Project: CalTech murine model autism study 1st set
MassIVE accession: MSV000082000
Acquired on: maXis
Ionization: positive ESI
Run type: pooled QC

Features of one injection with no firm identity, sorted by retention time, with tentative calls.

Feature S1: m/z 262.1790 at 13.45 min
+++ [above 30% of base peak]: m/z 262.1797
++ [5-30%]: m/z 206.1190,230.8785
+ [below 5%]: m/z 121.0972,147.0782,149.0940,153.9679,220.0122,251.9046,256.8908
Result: Best ion formula, uncertain: C16H24NO2+. A better scan would help confirm this.

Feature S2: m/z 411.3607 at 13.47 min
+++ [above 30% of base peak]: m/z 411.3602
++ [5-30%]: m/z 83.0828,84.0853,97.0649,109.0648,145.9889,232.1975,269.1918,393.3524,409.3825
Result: Best ion formula, uncertain: C29H47O+.

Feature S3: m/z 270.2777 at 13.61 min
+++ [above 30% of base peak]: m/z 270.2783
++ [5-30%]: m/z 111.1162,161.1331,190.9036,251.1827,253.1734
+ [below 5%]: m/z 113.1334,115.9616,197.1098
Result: Best ion formula, uncertain: C17H36NO+. A better scan would help confirm this.

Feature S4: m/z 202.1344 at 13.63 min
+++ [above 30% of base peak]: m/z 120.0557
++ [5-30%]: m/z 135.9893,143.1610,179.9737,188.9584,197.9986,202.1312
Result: Best ion formula, uncertain: C11H21ClN+. A better scan would help confirm this. Some main peaks are unassigned, so the spectrum may be mixed.

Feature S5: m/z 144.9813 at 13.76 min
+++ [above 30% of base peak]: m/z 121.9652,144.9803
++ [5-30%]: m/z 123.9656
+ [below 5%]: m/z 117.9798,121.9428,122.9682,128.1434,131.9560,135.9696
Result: Likely inorganic or metal-containing ion.

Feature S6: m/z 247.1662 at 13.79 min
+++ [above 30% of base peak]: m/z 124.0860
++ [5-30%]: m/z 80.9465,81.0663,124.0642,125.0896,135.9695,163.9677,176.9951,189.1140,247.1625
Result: Best ion formula, uncertain: C12H19N6+. A better scan would help confirm this.
Assigned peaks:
  m/z 189.1140 C10H13N4+
  m/z 124.0860 C6H10N3+

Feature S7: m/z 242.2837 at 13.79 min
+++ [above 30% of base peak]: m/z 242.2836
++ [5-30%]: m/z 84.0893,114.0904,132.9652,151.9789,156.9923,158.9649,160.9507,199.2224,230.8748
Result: Best ion formula, uncertain: C16H36N+.

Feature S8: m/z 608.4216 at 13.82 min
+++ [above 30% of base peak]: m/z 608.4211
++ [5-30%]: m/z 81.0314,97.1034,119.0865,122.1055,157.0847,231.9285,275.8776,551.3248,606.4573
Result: Best ion formula, uncertain: C36H60NNaO3P+. Another ion of the same compound would help confirm this.
